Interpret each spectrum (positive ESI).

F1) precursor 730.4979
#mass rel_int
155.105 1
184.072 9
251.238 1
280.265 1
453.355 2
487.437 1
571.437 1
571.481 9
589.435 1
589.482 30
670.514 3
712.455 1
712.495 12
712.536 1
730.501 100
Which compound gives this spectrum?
Ion formula probably C39H73NO9P+. Class: Glycerophospholipids. A better scan would help confirm this. Estimated probability 0.87. Retention time: 4.4 min.
Fragment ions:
- 184.072: C9H12O4+•
- 251.238: C17H31O+
- 589.482: C37H65O5+
- 712.495: C39H71NO8P+ (loss of H2O)
- 730.501: C39H73NO9P+ (precursor)

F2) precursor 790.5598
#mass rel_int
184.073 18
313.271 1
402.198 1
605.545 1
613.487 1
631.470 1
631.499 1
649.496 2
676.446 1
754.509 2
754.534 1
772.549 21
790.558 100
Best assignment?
Ion formula probably C42H81NO10P+. A better scan would help confirm this. Estimated probability 0.69. Retention time: 3.7 min.
Fragment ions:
- 184.073: C5H15NO4P+
- 613.487: C39H65O5+
- 631.499: C39H67O6+
- 649.496: C39H70O5P+
- 772.549: C42H79NO9P+ (loss of H2O)
- 790.558: C42H81NO10P+ (precursor)

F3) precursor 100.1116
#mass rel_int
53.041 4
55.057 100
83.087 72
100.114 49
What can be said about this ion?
Ion formula probably C6H14N+. A better scan would help confirm this. Retention time: 4.5 min.

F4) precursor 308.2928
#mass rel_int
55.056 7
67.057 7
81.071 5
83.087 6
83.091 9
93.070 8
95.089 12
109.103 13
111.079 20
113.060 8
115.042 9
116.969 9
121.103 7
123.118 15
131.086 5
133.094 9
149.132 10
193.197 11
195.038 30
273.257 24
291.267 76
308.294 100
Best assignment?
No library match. Formula: undetermined. Mass differences fit NH3 to 291.267, H2O + NH3 to 273.257. Small ions: 93.070 C7H9+, 81.071 C6H9+, 55.056 C4H7+. Retention time: 3.0 min.

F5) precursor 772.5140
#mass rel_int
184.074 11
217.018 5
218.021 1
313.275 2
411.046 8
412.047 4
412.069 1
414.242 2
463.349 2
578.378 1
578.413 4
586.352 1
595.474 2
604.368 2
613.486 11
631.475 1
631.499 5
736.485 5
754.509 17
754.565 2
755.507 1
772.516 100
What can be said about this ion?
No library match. Formula: undetermined. Mass differences fit H2O to 754.509, C2H8NO4P to 631.499. Retention time: 3.5 min.

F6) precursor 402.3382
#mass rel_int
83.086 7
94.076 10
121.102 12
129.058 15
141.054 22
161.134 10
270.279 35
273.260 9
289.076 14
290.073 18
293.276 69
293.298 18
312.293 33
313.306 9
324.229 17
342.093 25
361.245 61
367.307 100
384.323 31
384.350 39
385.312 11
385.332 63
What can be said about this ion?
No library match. Formula: undetermined. Mass differences fit NH3 to 385.312. Small ions: 121.102 C9H13+, 83.086 C6H11+. Retention time: 3.2 min.

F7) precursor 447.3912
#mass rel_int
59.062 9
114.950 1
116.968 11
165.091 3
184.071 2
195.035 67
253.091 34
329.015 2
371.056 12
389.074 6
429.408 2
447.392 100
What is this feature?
Composition C26H52N2NaO2+; not identified further. Another ion of the same compound would help confirm this. Much of the strong signal is not assigned to this ion. Retention time: 4.5 min.

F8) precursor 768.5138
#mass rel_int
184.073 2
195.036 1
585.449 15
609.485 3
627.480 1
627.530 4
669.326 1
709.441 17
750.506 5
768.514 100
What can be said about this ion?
C40H76NNaO9P+; most likely C40H76NO9P as [M+Na]+. No structure assigned. Estimated probability 0.77. Retention time: 4.4 min.
Fragment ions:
- 709.441: C37H67NaO9P+ (loss of C3H9N)
- 750.506: C40H74NNaO8P+ (loss of H2O)
- 768.514: C40H76NNaO9P+ (precursor)

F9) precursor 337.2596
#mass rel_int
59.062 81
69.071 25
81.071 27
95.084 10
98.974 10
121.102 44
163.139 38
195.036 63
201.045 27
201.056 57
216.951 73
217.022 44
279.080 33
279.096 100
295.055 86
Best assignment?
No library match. Formula: undetermined. Small ions: 121.102 C9H13+, 81.071 C6H9+, 69.071 C5H9+. Retention time: 4.6 min.

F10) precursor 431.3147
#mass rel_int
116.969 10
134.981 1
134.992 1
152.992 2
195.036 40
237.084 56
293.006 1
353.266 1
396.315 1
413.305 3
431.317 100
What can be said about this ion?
Ion formula probably C25H44NaO4+. Another ion of the same compound would help confirm this. Much of the strong signal is not assigned to this ion. Retention time: 3.6 min.

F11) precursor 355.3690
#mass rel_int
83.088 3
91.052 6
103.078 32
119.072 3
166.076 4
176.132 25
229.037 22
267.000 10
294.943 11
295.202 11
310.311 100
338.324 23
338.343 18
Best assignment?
C22H47N2O+; most likely C22H46N2O as [M+H]+. No structure assigned. Retention time: 3.7 min.

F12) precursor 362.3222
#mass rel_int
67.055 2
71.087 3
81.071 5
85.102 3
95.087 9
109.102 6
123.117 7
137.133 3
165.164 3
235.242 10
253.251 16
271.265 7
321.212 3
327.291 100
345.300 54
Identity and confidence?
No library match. Formula: undetermined. Small ions: 123.117 C9H15+, 109.102 C8H13+, 95.087 C7H11+, 81.071 C6H9+. Retention time: 3.0 min.

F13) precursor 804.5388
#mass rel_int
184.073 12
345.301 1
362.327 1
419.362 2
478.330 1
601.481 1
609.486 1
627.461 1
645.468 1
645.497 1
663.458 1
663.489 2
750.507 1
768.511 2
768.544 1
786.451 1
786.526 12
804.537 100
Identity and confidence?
C42H79NO11P+; most likely C42H78NO11P as [M+H]+. No structure assigned. Class: Glycerophospholipids. Estimated probability 0.82. Retention time: 3.3 min.
Structure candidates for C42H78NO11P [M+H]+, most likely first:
- CCCCCCCCCCCCCCCC(=O)OC(COC(=O)CC=CCC1C(O)CC(O)C1C=CC(O)CCCCC)COP(=O)([O-])OCC[N+](C)(C)C 0.07
- CCCCCCCCCCCCCCCC(=O)OCC(COP(=O)([O-])OCC[N+](C)(C)C)OC(=O)CC=CCC1C(O)CC(O)C1C=CC(O)CCCCC 0.04
- not listed 0.89
Fragment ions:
- 184.073: C5H15NO4P+
- 345.301: C20H41O4+
- 362.327: C20H44NO4+
- 478.330: C24H49NO6P+
- 601.481: C38H65O5+
- 663.489: C39H67O8+
- 750.507: C42H73NO8P+ (loss of 3 H2O)
- 786.526: C42H77NO10P+ (loss of H2O)
- 804.537: C42H79NO11P+ (precursor)

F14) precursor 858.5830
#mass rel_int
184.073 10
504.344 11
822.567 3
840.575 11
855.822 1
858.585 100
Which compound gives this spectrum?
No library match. Formula: undetermined. Mass differences fit H2O to 840.575, 2 H2O to 822.567. Retention time: 4.0 min.

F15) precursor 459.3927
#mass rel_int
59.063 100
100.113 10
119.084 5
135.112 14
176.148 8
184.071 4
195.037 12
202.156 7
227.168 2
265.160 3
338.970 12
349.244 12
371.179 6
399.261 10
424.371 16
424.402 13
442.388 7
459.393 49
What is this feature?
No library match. Formula: undetermined. Small ions: 135.112 C5H15N2O2+, 100.113 C6H14N+. Retention time: 3.9 min.

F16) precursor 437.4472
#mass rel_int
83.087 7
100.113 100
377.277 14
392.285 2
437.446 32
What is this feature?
C28H57N2O+; most likely C28H56N2O as [M+H]+. No structure assigned. Estimated probability 0.79. Retention time: 4.5 min.
Fragment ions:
- 83.087: C6H11+
- 100.113: C6H14N+
- 437.446: C28H57N2O+ (precursor)

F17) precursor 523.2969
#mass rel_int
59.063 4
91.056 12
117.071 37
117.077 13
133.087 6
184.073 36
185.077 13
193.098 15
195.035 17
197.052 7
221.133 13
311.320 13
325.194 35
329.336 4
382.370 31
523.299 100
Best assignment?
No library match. Formula: undetermined. Small ions: 133.087 C6H13O3+, 117.071 C9H9+. Retention time: 3.9 min.

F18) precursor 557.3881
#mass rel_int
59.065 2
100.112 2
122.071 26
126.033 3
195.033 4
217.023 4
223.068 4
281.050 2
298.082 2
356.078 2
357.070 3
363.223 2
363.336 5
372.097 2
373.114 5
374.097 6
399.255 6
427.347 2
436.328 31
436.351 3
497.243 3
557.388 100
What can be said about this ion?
C32H53N4O2S+; most likely C32H53N4O2S as [M]+. No structure assigned. Class: Diazines. A better scan would help confirm this. Estimated probability 0.87. Retention time: 3.6 min.
Structure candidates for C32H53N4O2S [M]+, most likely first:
- CCCCCCCCC=CCCCCCCCCCC(=O)OCCc1sc[n+](Cc2cnc(C)nc2N)c1C (in silico) 0.09
- CCCCCCCCC=CCCCCCCCCCC(=O)Nc1nc(C)ncc1C[n+]1csc(CCO)c1C (in silico) 0.06
- not listed 0.85
Fragment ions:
- 100.112: C6H14N+
- 122.071: C6H8N3+
- 195.033: C7H7N4OS+
- 223.068: C11H13NO2S+•
- 363.223: C19H31N4OS+
- 363.336: C23H43N2O+
- 436.328: C26H46NO2S+
- 557.388: C32H53N4O2S+ (precursor)

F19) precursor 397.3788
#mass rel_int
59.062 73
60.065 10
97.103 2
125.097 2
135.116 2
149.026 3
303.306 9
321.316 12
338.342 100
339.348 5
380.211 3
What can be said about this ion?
Ion formula probably C24H49N2O2+. Another ion of the same compound would help confirm this. Estimated probability 0.76. Retention time: 4.6 min.
Fragment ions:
- 303.306: C22H39+ (loss of C2H10N2O2)
- 321.316: C22H41O+ (loss of C2H8N2O)
- 338.342: C22H44NO+ (loss of C2H5NO)

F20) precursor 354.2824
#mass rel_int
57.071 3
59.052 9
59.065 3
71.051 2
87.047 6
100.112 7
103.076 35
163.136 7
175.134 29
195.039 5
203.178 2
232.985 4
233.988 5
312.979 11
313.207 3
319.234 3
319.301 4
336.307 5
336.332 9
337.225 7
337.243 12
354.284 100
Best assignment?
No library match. Formula: undetermined. Small ions: 100.112 C6H14N+, 57.071 C4H9+. Retention time: 3.1 min.

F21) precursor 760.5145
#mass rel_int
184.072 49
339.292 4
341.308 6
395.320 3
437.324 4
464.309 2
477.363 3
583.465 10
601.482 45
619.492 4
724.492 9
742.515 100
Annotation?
Ion formula probably C40H75NO10P+. A better scan would help confirm this. Retention time: 4.6 min.

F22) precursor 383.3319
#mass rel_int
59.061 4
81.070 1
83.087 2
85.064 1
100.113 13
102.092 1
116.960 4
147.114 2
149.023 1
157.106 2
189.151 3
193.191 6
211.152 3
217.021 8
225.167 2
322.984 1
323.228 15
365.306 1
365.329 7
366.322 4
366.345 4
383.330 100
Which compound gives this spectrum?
Ion formula probably C27H43O+. This spectrum alone may not be enough to confirm it. Retention time: 3.5 min.

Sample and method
Organism: Homo sapiens
Method: positive mode QTOF
Strain: Huh-7
Material: cultured liver cells
Title: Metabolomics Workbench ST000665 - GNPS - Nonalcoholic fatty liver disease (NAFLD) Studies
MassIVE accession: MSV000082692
